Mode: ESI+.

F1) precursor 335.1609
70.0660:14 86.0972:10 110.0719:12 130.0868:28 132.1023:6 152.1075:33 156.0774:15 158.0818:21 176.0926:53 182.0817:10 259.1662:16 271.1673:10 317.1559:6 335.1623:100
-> By mass alone: 158.0818 C7H12NO3+, 156.0774 C6H10N3O2+, 152.1075 C9H14NO+, 132.1023 C6H14NO2+, 130.0868 C6H12NO2+, 110.0719 C5H8N3+, 86.0972 C5H12N+, 70.0660 C4H8N+. Possible markers: 110.0719 (histidine immonium), 86.0972 (leucine or isoleucine immonium), 70.0660 (proline immonium). Observed at 6.5 min.

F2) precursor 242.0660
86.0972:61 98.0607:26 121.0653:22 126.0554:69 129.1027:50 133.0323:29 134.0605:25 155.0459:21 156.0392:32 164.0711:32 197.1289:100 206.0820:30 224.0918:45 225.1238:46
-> By mass alone: 126.0554 C6H8NO2+, 98.0607 C5H8NO+, 86.0972 C5H12N+. Possible markers: 86.0972 (leucine or isoleucine immonium). Observed at 6.6 min.

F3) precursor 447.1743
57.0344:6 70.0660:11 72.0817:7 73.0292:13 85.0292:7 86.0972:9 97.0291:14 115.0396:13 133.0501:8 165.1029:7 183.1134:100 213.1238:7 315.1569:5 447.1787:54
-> Tentative composition C22H27N2O8+. This scan alone may not settle the call. Estimated probability 0.59. Observed at 6.5 min.
Peak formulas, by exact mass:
- 447.1787 C22H27N2O8+ (precursor)
- 315.1569 C14H23N2O6+
- 213.1238 C10H17N2O3+
- 183.1134 C9H15N2O2+
- 165.1029 C9H13N2O+
- 133.0501 C5H9O4+
- 115.0396 C5H7O3+
- 97.0291 C5H5O2+
- 86.0972 C5H12N+
- 85.0292 C4H5O2+
- 73.0292 C3H5O2+
- 72.0817 C4H10N+
- 70.0660 C4H8N+
- 57.0344 C3H5O+

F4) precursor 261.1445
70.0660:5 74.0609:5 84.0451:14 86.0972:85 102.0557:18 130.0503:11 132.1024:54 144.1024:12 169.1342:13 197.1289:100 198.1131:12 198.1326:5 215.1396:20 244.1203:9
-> Tentative composition C11H21N2O5+. Estimated probability 0.80. Observed at 6.6 min.
Peak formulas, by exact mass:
- 215.1396 C10H19N2O3+ (CH2O2 lost)
- 198.1131 C10H16NO3+ (CH5NO2 lost)
- 197.1289 C10H17N2O2+ (CH2O2 + H2O lost)
- 169.1342 C9H17N2O+ (C2H4O4 lost)
- 144.1024 C7H14NO2+
- 132.1024 C6H14NO2+
- 130.0503 C5H8NO3+
- 102.0557 C4H8NO2+
- 86.0972 C5H12N+
- 84.0451 C4H6NO+
- 74.0609 C3H8NO+
- 70.0660 C4H8N+

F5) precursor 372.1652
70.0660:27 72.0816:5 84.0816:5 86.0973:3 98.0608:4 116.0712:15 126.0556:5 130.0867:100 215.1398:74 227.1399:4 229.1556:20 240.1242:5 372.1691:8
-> By mass alone: 130.0867 C6H12NO2+, 116.0712 C5H10NO2+, 70.0660 C4H8N+. Possible markers: 70.0660 (proline immonium). Observed at 6.6 min.

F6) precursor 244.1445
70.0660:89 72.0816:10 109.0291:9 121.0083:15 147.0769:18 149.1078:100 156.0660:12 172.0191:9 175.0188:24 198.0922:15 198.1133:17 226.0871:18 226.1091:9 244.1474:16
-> C14H18N3O+; most likely C14H17N3O as [M+H]+. No structure assigned. Estimated probability 0.79. Observed at 6.6 min.
Peak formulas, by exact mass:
- 244.1474 C14H18N3O+ (precursor)
- 198.0922 C13H12NO+ (CH6N2 lost)
- 149.1078 C9H13N2+ (C5H5NO lost)
- 72.0816 C4H10N+
- 70.0660 C4H8N+

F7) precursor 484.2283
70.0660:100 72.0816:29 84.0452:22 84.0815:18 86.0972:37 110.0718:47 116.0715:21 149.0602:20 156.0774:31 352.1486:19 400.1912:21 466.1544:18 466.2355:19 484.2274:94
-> Formula candidates: C22H34N3O9+ 0.21. By mass alone: 156.0774 C6H10N3O2+, 116.0715 C5H10NO2+, 110.0718 C5H8N3+, 86.0972 C5H12N+, 84.0815 C5H10N+, 84.0452 C4H6NO+, 72.0816 C4H10N+, 70.0660 C4H8N+. Possible markers: 110.0718 (histidine immonium), 86.0972 (leucine or isoleucine immonium), 84.0815 (lysine or pipecolate immonium). Observed at 6.5 min.

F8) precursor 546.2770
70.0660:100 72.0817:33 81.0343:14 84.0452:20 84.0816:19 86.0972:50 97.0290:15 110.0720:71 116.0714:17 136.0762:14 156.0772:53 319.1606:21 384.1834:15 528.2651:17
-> Tentative composition C23H40N5O10+. This spectrum alone may not be enough to confirm it. Estimated probability 0.78. Observed at 6.6 min.
Peak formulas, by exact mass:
- 156.0772 C6H10N3O2+
- 136.0762 C8H10NO+
- 116.0714 C5H10NO2+
- 110.0720 C5H8N3+
- 97.0290 C5H5O2+
- 86.0972 C5H12N+
- 84.0816 C5H10N+
- 84.0452 C4H6NO+
- 81.0343 C5H5O+
- 72.0817 C4H10N+
- 70.0660 C4H8N+

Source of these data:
Source given for the study: cereal vinegar sediment (food)
MS platform: Q Exactive HF-X
Extract: 80% methanol
Method: positive mode, HSS T3, Q Exactive HF-X
Material: cereal vinegar sediment
Study: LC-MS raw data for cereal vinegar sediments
